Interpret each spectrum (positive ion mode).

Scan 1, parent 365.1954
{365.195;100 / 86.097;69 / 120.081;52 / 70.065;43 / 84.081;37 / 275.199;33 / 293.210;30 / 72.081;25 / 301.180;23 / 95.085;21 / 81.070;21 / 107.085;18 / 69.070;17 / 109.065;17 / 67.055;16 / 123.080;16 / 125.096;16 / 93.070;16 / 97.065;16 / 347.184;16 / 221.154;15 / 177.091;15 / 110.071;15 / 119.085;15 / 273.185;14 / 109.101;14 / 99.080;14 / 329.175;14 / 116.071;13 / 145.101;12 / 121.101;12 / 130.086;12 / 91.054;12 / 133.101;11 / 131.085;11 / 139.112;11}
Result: Losses from the precursor: H2O to 347.184, 2 H2O to 329.175, CH2O2 + H2O to 301.180. Low-mass fragments fit 133.101 C10H13+, 131.085 C10H11+, 121.101 C9H13+, 120.081 C8H10N+, 119.085 C9H11+, 116.071 C5H10NO2+, 109.101 C8H13+, 107.085 C8H11+, 95.085 C7H11+, 93.070 C7H9+, 91.054 C7H7+, 86.097 C5H12N+, 84.081 C5H10N+, 81.070 C6H9+, 72.081 C4H10N+, 70.065 C4H8N+, 69.070 C5H9+, 67.055 C5H7+. Possible markers: 120.081 (phenylalanine immonium), 91.054 (benzyl or tropylium), 86.097 (leucine or isoleucine immonium). Formula: undetermined. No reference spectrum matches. tR 157 s.

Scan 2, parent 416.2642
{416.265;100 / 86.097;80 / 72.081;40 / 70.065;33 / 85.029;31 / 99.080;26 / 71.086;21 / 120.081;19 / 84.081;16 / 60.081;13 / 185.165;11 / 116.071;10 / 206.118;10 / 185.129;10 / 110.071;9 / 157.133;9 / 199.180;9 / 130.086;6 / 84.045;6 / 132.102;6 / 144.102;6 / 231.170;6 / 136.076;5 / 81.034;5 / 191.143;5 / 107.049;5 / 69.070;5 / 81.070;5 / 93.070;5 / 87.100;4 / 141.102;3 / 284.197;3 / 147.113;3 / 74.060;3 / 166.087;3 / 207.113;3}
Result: Likely formula C21H37NO7 ([M+H]+, ion C21H38NO7+). A better scan would help confirm this. Confidence 0.88. tR 158 s.
Fragment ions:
  416.265: C21H38NO7+ precursor
  206.118: C12H16NO2+
  191.143: C13H19O+
  144.102: C7H14NO2+
  136.076: C8H10NO+
  132.102: C6H14NO2+
  130.086: C6H12NO2+
  120.081: C8H10N+
  116.071: C5H10NO2+
  107.049: C7H7O+
  99.080: C6H11O+
  93.070: C7H9+
  86.097: C5H12N+
  85.029: C4H5O2+
  84.081: C5H10N+
  84.045: C4H6NO+
  81.070: C6H9+
  81.034: C5H5O+
  72.081: C4H10N+
  71.086: C5H11+
  70.065: C4H8N+
  69.070: C5H9+
  60.081: C3H10N+

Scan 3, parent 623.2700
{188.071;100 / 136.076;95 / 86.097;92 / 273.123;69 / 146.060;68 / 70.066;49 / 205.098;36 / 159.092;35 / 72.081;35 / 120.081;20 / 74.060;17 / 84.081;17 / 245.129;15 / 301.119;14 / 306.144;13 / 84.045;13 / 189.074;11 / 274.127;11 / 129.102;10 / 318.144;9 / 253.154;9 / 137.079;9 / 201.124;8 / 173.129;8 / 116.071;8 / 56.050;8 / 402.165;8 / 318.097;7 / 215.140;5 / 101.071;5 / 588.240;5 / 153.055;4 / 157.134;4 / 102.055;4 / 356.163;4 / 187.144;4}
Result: Best ion formula, uncertain: C32H39N4O9+. Confidence 0.69. tR 158 s.
Fragment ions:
  402.165: C20H24N3O6+
  318.144: C16H20N3O4+
  318.097: C16H16NO6+
  306.144: C15H20N3O4+
  301.119: C16H17N2O4+
  273.123: C15H17N2O3+
  253.154: C13H21N2O3+
  245.129: C14H17N2O2+
  215.140: C10H19N2O3+
  205.098: C11H13N2O2+
  201.124: C9H17N2O3+
  188.071: C11H10NO2+
  173.129: C8H17N2O2+
  159.092: C10H11N2+
  157.134: C8H17N2O+
  153.055: C8H9O3+
  146.060: C9H8NO+
  136.076: C8H10NO+
  129.102: C6H13N2O+
  120.081: C8H10N+
  116.071: C5H10NO2+
  101.071: C4H9N2O+
  86.097: C5H12N+
  84.081: C5H10N+
  84.045: C4H6NO+
  74.060: C3H8NO+
  72.081: C4H10N+
  70.066: C4H8N+
  56.050: C3H6N+

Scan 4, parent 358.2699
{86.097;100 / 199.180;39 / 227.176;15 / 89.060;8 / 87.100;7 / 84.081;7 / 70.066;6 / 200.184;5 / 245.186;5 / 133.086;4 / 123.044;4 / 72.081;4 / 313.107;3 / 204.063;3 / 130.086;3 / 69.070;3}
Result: Likely formula C18H35N3O4 ([M+H]+, ion C18H36N3O4+). Confidence 0.96. tR 158 s.
Chance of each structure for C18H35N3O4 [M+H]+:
  0.15 Leu-leu-leu, CC(C)CC(N)C(=O)NC(CC(C)C)C(=O)NC(CC(C)C)C(=O)O
  0.04 Ile-Ile-Ile, CCC(C)C(N)C(=O)NC(C(=O)NC(C(=O)O)C(C)CC)C(C)CC
  0.81 something else
Fragment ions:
  245.186: C12H25N2O3+ loss of C6H11NO
  227.176: C12H23N2O2+ loss of C6H13NO2
  199.180: C11H23N2O+ loss of C7H13NO3
  86.097: C5H12N+
  84.081: C5H10N+
  70.066: C4H8N+

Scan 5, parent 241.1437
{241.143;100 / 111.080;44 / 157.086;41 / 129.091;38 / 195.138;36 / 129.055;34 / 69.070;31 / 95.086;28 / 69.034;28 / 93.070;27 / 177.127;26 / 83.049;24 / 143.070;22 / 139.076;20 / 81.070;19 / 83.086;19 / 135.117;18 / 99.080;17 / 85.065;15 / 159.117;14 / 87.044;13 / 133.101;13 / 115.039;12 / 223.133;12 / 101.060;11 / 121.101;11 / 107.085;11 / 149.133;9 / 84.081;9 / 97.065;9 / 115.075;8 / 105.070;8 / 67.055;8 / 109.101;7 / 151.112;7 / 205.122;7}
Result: Losses from the precursor: H2O to 223.133, CH2O2 to 195.138, CH2O2 + H2O to 177.127, C6H10O4 to 95.086. Low-mass fragments fit 149.133 C11H17+, 135.117 C10H15+, 133.101 C10H13+, 121.101 C9H13+, 115.039 C5H7O3+, 109.101 C8H13+, 107.085 C8H11+, 105.070 C8H9+, 95.086 C7H11+, 93.070 C7H9+, 87.044 C4H7O2+, 84.081 C5H10N+, 83.086 C6H11+, 81.070 C6H9+, 69.070 C5H9+, 67.055 C5H7+. Possible markers: 84.081 (lysine or pipecolate immonium). Formula: undetermined. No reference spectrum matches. tR 159 s.

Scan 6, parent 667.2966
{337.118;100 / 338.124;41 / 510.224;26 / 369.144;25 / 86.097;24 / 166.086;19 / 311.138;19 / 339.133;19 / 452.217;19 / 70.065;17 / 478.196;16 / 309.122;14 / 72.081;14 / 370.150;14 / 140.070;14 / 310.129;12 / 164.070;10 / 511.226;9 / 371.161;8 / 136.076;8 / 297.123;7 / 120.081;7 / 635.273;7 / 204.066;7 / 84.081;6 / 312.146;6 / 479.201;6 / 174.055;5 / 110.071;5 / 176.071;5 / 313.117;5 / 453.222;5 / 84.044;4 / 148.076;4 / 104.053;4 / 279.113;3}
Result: Best ion formula, uncertain: C34H43N4O10+. Confidence 0.72. tR 160 s.
Fragment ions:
  635.273: C33H39N4O9+ loss of CH4O
  478.196: C26H28N3O6+ loss of C8H15NO4
  452.217: C25H30N3O5+
  371.161: C20H23N2O5+
  370.150: C17H24NO8+
  369.144: C20H21N2O5+
  337.118: C19H17N2O4+
  310.129: C15H20NO6+
  309.122: C18H17N2O3+
  297.123: C17H17N2O3+
  204.066: C11H10NO3+
  176.071: C10H10NO2+
  174.055: C10H8NO2+
  166.086: C9H12NO2+
  164.070: C9H10NO2+
  148.076: C9H10NO+
  140.070: C7H10NO2+
  136.076: C8H10NO+
  120.081: C8H10N+
  110.071: C5H8N3+
  86.097: C5H12N+
  84.081: C5H10N+
  84.044: C4H6NO+
  72.081: C4H10N+
  70.065: C4H8N+

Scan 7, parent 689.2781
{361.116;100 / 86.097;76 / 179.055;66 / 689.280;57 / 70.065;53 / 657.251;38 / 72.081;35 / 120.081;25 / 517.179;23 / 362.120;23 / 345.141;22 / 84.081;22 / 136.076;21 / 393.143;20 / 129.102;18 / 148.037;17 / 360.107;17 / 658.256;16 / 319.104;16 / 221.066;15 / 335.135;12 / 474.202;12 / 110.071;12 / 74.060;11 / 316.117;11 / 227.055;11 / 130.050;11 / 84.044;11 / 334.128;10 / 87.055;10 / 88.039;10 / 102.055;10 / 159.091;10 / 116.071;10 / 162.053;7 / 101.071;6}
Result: Best ion formula, uncertain: C34H42N4NaO10+. Confidence 0.52. tR 160 s.
Fragment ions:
  689.280: C34H42N4NaO10+ precursor
  657.251: C33H38N4NaO9+ loss of CH4O
  162.053: C7H9NNaO2+
  159.091: C10H11N2+
  148.037: C6H7NNaO2+
  136.076: C8H10NO+
  130.050: C5H8NO3+
  129.102: C6H13N2O+
  120.081: C8H10N+
  116.071: C5H10NO2+
  110.071: C5H8N3+
  102.055: C4H8NO2+
  101.071: C4H9N2O+
  88.039: C3H6NO2+
  87.055: C3H7N2O+
  86.097: C5H12N+
  84.081: C5H10N+
  84.044: C4H6NO+
  74.060: C3H8NO+
  72.081: C4H10N+
  70.065: C4H8N+

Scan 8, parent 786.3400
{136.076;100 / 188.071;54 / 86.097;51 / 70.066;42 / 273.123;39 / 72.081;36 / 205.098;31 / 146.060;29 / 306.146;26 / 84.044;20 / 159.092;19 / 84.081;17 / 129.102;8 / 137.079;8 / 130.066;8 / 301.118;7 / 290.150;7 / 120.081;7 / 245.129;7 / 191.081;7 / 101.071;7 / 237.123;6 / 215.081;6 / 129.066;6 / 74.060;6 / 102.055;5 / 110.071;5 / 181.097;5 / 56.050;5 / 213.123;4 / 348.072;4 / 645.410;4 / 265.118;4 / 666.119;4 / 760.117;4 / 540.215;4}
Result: Low-mass fragments fit 130.066 C9H8N+, 120.081 C8H10N+, 102.055 C4H8NO2+, 101.071 C4H9N2O+, 86.097 C5H12N+, 84.081 C5H10N+, 84.044 C4H6NO+, 74.060 C3H8NO+, 72.081 C4H10N+, 70.066 C4H8N+. Possible markers: 86.097 (leucine or isoleucine immonium), 84.081 (lysine or pipecolate immonium), 84.044 (glutamate or glutamine fragment). Formula: undetermined. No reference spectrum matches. tR 160 s.

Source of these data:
Sample origin: Mus musculus
Instrument: Q Exactive
Preparation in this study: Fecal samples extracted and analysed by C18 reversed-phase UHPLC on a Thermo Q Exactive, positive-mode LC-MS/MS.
Strain: C57BL/6N
Medium: regular chow diet
Material: feces
Time: day 4 of sleep disruption
Method: C18 RP UHPLC, Q Exactive, positive mode
Treatment: sleep disruption
Latitude and longitude as deposited: 42.06 N, 87.67 W
Study: ONR MouseStudy
Keywords: Sleep Disruption
